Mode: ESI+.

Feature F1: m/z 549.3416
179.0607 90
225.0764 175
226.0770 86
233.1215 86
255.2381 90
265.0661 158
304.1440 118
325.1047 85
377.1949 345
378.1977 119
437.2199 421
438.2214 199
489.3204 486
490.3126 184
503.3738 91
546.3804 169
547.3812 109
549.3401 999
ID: Best ion formula, uncertain: C29H50NaO8+. This scan alone may not settle the call. It comes off at 546 s.

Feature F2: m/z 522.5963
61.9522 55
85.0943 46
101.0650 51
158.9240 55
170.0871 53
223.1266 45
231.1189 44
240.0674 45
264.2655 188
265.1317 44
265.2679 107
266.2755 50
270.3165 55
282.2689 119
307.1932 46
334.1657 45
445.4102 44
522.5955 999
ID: Best ion formula, uncertain: C36H76N+. It comes off at 549 s.

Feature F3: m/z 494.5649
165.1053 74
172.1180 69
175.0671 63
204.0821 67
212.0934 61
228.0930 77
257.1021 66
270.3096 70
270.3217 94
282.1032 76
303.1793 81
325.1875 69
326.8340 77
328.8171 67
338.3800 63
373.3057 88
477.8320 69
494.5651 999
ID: Best ion formula, uncertain: C34H72N+. This scan alone may not settle the call. It comes off at 555 s.

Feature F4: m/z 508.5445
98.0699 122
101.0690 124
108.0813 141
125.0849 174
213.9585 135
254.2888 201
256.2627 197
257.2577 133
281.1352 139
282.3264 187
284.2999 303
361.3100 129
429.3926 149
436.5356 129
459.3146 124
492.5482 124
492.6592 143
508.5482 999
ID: Best ion formula, uncertain: C34H70NO+. This scan alone may not settle the call. Much of the strong signal is not assigned to this ion. It comes off at 558 s.

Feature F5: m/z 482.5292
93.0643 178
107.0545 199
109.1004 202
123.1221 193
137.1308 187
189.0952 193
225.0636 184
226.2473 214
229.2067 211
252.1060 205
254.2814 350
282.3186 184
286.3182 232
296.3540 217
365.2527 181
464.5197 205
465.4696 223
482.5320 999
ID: Best ion formula, uncertain: C32H68NO+. This scan alone may not settle the call. Much of the strong signal is not assigned to this ion. It comes off at 567 s.

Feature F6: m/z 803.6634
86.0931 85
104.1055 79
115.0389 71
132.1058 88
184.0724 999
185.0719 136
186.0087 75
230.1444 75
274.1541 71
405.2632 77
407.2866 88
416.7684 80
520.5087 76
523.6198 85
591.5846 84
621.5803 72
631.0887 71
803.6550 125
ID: Best ion formula, uncertain: C45H92N2O7P+. It comes off at 572 s.
Assigned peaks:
803.6550 precursor
520.5087 C34H66NO2+
274.1541 C13H25NO3P+
184.0724 C5H15NO4P+
115.0389 C5H7O3+

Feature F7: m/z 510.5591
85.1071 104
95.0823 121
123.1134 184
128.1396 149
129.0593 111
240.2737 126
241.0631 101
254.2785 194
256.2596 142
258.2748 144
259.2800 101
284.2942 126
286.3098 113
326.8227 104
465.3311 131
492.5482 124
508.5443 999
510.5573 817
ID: Best ion formula, uncertain: C34H72NO+. This scan alone may not settle the call. It comes off at 584 s.

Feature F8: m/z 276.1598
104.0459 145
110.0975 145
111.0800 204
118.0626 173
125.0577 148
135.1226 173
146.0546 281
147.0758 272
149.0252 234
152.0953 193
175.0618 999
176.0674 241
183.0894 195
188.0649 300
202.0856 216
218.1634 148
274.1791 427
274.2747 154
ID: Ion C16H22NO3+, likely [M+H]+ of C16H21NO3; structure open. Much of the strong signal is not assigned to this ion. It comes off at 586 s.

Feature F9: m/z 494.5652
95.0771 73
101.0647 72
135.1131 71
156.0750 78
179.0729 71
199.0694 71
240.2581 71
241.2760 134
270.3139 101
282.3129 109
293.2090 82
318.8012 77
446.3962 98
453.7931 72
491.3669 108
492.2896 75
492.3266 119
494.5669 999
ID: Best ion formula, uncertain: C34H72N+. It comes off at 589 s.

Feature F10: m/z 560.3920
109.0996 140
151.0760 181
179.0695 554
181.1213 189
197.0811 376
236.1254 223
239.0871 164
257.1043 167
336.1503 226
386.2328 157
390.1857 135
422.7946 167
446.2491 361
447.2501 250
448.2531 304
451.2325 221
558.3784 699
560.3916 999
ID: Best ion formula, uncertain: C31H55NNaO6+. This scan alone may not settle the call. Confidence 0.73. It comes off at 591 s.
Assigned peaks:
560.3916 precursor
446.2491 C23H37NNaO6+ (loss of C8H18)
390.1857 C19H29NNaO6+ (loss of C12H26)
239.0871 C10H16NaO5+
236.1254 C11H19NNaO3+
197.0811 C10H13O4+
181.1213 C11H17O2+
179.0695 C10H11O3+
151.0760 C9H11O2+

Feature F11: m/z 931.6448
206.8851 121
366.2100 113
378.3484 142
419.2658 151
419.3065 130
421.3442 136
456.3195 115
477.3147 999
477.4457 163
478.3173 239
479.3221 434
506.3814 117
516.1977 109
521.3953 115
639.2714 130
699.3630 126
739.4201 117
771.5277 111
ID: Best ion formula, uncertain: C52H92NaO12+. This ion alone may not settle the call. Confidence 0.53. It comes off at 598 s.
Assigned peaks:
521.3953 C33H54NaO3+
479.3221 C24H47O9+
419.2658 C21H39O8+

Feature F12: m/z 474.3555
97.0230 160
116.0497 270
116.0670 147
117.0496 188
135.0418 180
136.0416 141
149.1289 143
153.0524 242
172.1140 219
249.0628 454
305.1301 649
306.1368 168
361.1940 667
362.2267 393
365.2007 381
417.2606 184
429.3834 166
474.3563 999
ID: Best ion formula, uncertain: C29H48NO4+. This scan alone may not settle the call. Much of the strong signal is not assigned to this ion. It comes off at 600 s.

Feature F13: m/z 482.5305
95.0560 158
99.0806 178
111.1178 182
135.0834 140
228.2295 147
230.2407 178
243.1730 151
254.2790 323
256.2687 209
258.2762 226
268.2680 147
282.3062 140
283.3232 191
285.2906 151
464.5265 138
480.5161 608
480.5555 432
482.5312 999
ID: The ion is C32H68NO+. This scan alone may not settle the call. Much of the strong signal is not assigned to this ion. It comes off at 601 s.

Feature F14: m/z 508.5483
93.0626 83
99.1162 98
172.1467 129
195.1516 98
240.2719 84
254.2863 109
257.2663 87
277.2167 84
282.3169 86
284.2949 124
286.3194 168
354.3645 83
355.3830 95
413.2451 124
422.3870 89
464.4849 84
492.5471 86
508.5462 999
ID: Best ion formula, uncertain: C34H70NO+. This scan alone may not settle the call. It comes off at 601 s.

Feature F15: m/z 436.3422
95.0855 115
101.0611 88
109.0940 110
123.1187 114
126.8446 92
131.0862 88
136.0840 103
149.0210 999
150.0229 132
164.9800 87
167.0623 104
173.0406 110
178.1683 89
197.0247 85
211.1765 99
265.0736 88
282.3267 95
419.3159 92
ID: Best ion formula, uncertain: C26H46NO4+. Much of the strong signal is not assigned to this ion. It comes off at 602 s.

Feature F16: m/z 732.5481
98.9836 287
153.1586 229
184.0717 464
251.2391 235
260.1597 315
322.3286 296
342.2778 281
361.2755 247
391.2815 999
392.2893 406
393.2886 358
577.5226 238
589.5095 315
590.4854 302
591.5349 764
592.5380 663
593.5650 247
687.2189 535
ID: Best ion formula, uncertain: C40H79NO8P+. This scan alone may not settle the call. Confidence 0.82. It comes off at 604 s.
Assigned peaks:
592.5380 C34H75NO4P+ (loss of C6H4O4)
591.5349 C38H71O4+ (loss of C2H8NO4P)
590.4854 C33H69NO5P+ (loss of C7H10O3)
577.5226 C37H69O4+ (loss of C3H10NO4P)
392.2893 C20H43NO4P+
391.2815 C24H39O4+
342.2778 C23H36NO+
184.0717 C5H15NO4P+
98.9836 H4O4P+

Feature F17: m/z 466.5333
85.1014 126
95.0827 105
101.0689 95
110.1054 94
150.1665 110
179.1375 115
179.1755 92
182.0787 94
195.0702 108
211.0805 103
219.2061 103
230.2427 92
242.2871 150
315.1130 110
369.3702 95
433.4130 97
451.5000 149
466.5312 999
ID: Best ion formula, uncertain: C32H68N+. This scan alone may not settle the call. It comes off at 616 s.

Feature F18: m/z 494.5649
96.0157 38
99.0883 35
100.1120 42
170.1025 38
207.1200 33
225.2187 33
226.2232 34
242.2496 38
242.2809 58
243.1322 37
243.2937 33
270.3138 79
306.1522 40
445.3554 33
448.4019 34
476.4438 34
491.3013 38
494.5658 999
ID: Best ion formula, uncertain: C34H72N+. It comes off at 619 s.

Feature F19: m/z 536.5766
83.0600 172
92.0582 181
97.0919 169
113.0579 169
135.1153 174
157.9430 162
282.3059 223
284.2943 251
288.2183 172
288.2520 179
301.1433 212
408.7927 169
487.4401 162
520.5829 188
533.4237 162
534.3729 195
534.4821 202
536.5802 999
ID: Best ion formula, uncertain: C36H74NO+. This scan alone may not settle the call. Much of the strong signal is not assigned to this ion. It comes off at 621 s.

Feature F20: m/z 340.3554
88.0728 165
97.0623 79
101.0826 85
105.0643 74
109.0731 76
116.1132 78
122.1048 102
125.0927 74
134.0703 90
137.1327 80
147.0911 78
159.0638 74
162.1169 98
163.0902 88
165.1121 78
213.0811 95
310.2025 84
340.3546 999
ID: Best ion formula, uncertain: C22H46NO+. This scan alone may not settle the call. It comes off at 621 s.

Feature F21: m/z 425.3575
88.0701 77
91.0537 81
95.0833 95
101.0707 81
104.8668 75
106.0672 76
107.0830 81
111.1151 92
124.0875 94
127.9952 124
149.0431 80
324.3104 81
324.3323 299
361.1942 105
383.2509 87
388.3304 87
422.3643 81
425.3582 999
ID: Fragments with one fitting formula: 101.0707 C4H9N2O+, 91.0537 C7H7+. It comes off at 622 s.

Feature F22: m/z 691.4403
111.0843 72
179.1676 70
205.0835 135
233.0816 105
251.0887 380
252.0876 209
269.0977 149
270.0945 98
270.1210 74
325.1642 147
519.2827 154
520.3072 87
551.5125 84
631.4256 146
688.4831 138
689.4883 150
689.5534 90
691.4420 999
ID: Best ion formula, uncertain: C37H64NaO10+. This scan alone may not settle the call. It comes off at 629 s.

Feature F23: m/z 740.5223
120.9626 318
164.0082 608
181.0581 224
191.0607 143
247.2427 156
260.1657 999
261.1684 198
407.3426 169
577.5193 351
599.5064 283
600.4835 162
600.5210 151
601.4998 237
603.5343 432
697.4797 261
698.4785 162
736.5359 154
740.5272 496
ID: Best ion formula, uncertain: C39H76NNaO8P+. This scan alone may not settle the call. Confidence 0.69. It comes off at 629 s.
Assigned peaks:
740.5272 precursor
697.4797 C37H71NaO8P+ (loss of C2H5N)
247.2427 C18H31+
164.0082 C2H8NNaO4P+

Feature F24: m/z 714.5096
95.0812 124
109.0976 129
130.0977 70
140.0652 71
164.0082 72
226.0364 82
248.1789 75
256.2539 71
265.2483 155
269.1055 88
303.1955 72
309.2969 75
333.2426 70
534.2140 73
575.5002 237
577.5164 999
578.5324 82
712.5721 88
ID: A weak lead: PE 32:0, C37H74NO8P, [M+Na]+. This ion alone may not settle the call. Confidence 0.59. It comes off at 635 s.
Assigned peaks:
577.5164 C35H70NaO4+ (loss of C2H4NO4P)
575.5002 C35H68NaO4+ (loss of C2H6NO4P)
333.2426 C21H33O3+
303.1955 C19H27O3+
265.2483 C16H34NaO+
164.0082 C2H8NNaO4P+

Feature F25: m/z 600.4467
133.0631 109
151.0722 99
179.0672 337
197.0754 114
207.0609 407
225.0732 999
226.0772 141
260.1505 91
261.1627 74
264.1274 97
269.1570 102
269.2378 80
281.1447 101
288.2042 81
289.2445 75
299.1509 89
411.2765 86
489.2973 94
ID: Best ion formula, uncertain: C33H62NO8+. This scan alone may not settle the call. Much of the strong signal is not assigned to this ion. It comes off at 636 s.

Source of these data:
Source: Pseudomonas aeruginosa
Instrument: maXis
Treatment: no bicarbonate (control)
Strain: PA14
Dataset: Bicarbonate and Pseudomonas 3D
Repository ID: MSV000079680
